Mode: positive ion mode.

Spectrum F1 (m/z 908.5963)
104.1079 7 C5H14NO+
457.2304 11
516.3035 100 C30H45O5P+•
517.3077 27
518.3146 6 C29H44NO7+
Result: Best ion formula, uncertain: C50H87NO11P+. This scan alone may not settle the call. Observed at 371 s.

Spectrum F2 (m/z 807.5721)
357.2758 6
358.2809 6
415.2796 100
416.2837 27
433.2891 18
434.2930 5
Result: Ion formula C48H80NaO8+; adduct and structure open. This scan alone may not settle the call. Observed at 373 s.

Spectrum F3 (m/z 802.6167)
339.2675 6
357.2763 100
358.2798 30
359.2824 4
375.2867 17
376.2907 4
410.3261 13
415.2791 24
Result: Best ion formula, uncertain: C48H84NO8+. This ion alone may not settle the call. Observed at 374 s.

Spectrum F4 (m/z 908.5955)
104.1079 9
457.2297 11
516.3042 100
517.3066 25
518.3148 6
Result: Best ion formula, uncertain: C50H87NO11P+. This scan alone may not settle the call. Observed at 375 s.

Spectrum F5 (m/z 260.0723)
130.0640 56
159.0678 14 C10H9NO+•
174.0355 16
175.0463 44 C10H9NS+•
202.0309 19
203.0381 50
204.0456 19
216.0478 93 C12H10NOS+
230.0248 33
245.0504 100 C13H11NO2S+•
Result: C14H14NO2S+; most likely C14H13NO2S as [M+H]+. No structure assigned. Observed at 378 s.

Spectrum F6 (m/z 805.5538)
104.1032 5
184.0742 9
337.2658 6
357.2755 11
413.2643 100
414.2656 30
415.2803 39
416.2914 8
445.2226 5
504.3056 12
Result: Best ion formula, uncertain: C48H78NaO8+. This ion alone may not settle the call. Observed at 378 s.

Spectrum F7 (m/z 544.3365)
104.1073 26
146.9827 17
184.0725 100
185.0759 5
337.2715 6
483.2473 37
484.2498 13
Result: Ion formula C28H51NO7P+; adduct and structure open. This scan alone may not settle the call. Observed at 382 s.

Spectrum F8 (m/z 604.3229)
104.1072 4 C5H14NO+
140.0683 8 C5H11NNaO2+
146.0598 6 C9H8NO+
192.0650 9 C10H10NO3+
194.0678 6
214.0467 100 C9H10O6+•
215.0482 8
413.2652 39 C24H38NaO4+
414.2692 12
604.3181 42
Result: C34H47NNaO7+; most likely C34H47NO7 as [M+Na]+. No structure assigned. This scan alone may not settle the call. Observed at 382 s.
Ranked candidates for C34H47NO7 [M+Na]+: CC(CCC(=O)O)C1CCC2C3C(O)CC4CC(OC(=O)CC5C(=O)Nc6ccccc65)CCC4(C)C3CC(O)C12C (in silico), p=0.12 | something else, p=0.88

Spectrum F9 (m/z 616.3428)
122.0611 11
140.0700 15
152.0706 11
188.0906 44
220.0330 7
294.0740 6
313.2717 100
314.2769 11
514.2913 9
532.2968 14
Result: Best ion formula, uncertain: C27H55NO12P+. This scan alone may not settle the call. Observed at 383 s.

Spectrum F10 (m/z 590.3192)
104.1066 37 C5H14NO+
146.9808 32
188.1447 25 C13H18N+
222.1283 49 C16H16N+
301.1516 20
335.2120 83
336.2126 26
363.2032 30
531.2451 100
532.2502 33
Result: Best ion formula, uncertain: C30H50NNaO7P+. Class: Glycerophospholipids. Observed at 386 s.

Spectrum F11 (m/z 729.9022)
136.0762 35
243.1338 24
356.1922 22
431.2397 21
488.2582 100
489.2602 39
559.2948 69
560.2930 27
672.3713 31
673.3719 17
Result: Small ions: 136.0762 C8H10NO+. Observed at 388 s.

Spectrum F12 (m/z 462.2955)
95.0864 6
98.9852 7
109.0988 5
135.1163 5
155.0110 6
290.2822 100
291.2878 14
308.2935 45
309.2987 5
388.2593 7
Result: Best ion formula, uncertain: C23H45NO6P+. This scan alone may not settle the call. Observed at 390 s.

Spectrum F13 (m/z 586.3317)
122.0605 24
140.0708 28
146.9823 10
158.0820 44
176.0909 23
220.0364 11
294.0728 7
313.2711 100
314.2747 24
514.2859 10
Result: Best ion formula, uncertain: C26H53NO11P+. Observed at 390 s.

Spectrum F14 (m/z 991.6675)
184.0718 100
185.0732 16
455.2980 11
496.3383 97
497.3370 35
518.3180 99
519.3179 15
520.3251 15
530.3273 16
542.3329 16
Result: Ion formula C48H101N2O14P2+; adduct and structure open. This scan alone may not settle the call. Observed at 392 s.

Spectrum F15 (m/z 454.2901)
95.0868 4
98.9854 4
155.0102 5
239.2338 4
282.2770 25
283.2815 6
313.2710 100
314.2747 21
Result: Ion formula C21H45NO7P+; adduct and structure open. This scan alone may not settle the call. Observed at 393 s.

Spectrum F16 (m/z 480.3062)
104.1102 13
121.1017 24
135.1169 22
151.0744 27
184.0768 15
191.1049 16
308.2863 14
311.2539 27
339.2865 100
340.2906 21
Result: Ion formula C23H47NO7P+; adduct and structure open. Observed at 400 s.

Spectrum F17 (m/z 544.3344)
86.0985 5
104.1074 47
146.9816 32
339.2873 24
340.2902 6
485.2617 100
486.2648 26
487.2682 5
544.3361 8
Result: Ion formula C26H52NNaO7P+; adduct and structure open. Observed at 407 s.

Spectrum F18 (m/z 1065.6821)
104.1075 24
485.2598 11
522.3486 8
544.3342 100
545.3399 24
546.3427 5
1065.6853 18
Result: Ion formula C52H104N2NaO14P2+; adduct and structure open. Much of the strong signal is not assigned to this ion. Observed at 407 s.

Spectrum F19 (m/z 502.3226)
104.1080 40 C5H14NO+
146.9816 23 C2H5NaO4P+
195.0042 9 C3H9NaO6P+
339.2855 12
443.2529 100 C21H41NaO6P+
444.2583 22
445.2695 13 C21H43NaO6P+
459.2504 26
460.2454 8
502.3237 8 C24H50NNaO6P+ (precursor)
Result: C24H50NNaO6P+; most likely C24H50NO6P as [M+Na]+. No structure assigned. Class: Glycerophospholipids. Observed at 407 s.

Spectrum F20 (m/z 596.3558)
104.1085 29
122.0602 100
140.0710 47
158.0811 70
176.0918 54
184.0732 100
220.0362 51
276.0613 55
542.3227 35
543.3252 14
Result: Small ions: 140.0710 C7H10NO2+. Observed at 408 s.

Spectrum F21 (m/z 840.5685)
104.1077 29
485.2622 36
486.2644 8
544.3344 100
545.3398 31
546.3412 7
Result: Best ion formula, uncertain: C44H84NNaO10P+. This ion alone may not settle the call. Observed at 408 s.

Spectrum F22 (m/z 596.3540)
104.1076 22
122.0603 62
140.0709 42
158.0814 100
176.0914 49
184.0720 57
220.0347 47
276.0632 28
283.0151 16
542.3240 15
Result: Small ions: 104.1076 C5H14NO+. Observed at 410 s.

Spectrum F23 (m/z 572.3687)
104.1081 29 C5H14NO+
146.9819 5
184.0727 100 C9H12O4+•
185.0763 7
313.2708 12
Result: A weak lead: LPC 22:4, C30H54NO7P, [M+H]+. Observed at 411 s.

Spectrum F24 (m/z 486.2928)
120.9682 5 C2H2O4P+
135.1179 4 C10H15+
145.9996 12 C4H5NO3P+
176.9919 72 C3H7NaO5P+
195.0017 8
363.2820 15
425.2420 13 C21H39NaO5P+
443.2527 100 C21H41NaO6P+
444.2539 19
486.2886 9
Result: Probably LPE O-18:2, C23H46NO6P, as [M+Na]+. Observed at 414 s.

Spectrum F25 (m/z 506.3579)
86.0979 10
98.9843 6 H4O4P+
104.1087 55
125.0001 23 C2H6O4P+
181.0250 20
184.0732 100 C5H15NO4P+
185.0769 5
240.0978 19
337.2729 12 C21H37O3+
506.3588 14 C26H53NO6P+ (precursor)
Result: A weak lead: LPC O-18:2, C26H52NO6P, [M+H]+. Observed at 418 s.

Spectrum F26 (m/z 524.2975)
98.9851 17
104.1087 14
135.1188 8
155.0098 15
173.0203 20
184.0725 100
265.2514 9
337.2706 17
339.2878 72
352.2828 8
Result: Ion formula C24H47NO9P+; adduct and structure open. This scan alone may not settle the call. Observed at 421 s.

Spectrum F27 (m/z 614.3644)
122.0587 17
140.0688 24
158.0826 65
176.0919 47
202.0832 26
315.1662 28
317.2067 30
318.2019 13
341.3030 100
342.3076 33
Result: Best ion formula, uncertain: C28H57NO11P+. This ion alone may not settle the call. Observed at 421 s.

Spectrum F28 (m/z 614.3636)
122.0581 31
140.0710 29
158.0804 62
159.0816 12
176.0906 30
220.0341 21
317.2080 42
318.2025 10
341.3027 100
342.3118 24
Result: Best ion formula, uncertain: C28H57NO11P+. This ion alone may not settle the call. Observed at 422 s.

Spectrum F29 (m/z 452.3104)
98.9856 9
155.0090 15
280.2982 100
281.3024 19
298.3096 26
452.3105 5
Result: Ion formula C22H47NO6P+; adduct and structure open. This scan alone may not settle the call. Observed at 423 s.

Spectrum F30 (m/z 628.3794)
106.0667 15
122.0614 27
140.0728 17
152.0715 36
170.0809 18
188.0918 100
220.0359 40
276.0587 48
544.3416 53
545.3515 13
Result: Small ions: 152.0715 C8H10NO2+. Observed at 425 s.

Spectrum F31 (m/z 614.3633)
122.0612 21 C7H8NO+
140.0719 31 C7H10NO2+
158.0807 53 C7H12NO3+
176.0924 26 C7H14NO4+
220.0362 20 C11H8O5+•
294.0735 9 C10H17NO7P+
341.3027 100
342.3060 24
542.3260 7 C28H49NO7P+
560.3343 9 C28H51NO8P+
Result: Best ion formula, uncertain: C28H57NO11P+. This ion alone may not settle the call. Observed at 426 s.

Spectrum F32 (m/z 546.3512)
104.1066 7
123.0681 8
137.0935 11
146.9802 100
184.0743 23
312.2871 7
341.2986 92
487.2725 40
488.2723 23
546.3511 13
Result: Best ion formula, uncertain: C28H53NO7P+. Observed at 431 s.

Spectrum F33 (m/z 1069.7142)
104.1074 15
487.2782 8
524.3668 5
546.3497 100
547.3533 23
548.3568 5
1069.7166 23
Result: Ion formula C52H108N2NaO14P2+; adduct and structure open. Much of the strong signal is not assigned to this ion. Observed at 436 s.

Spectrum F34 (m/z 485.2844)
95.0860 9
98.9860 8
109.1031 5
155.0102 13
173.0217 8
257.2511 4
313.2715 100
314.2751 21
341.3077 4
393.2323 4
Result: Ion formula C22H46O9P+; adduct and structure open. This scan alone may not settle the call. Observed at 440 s.

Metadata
Species: Mus musculus
Acquired on: maXis 4G
Sample: extract: methanol-water (7:3); treatment: vehicle; material: caecum
Project: Bile acids gavage experiment
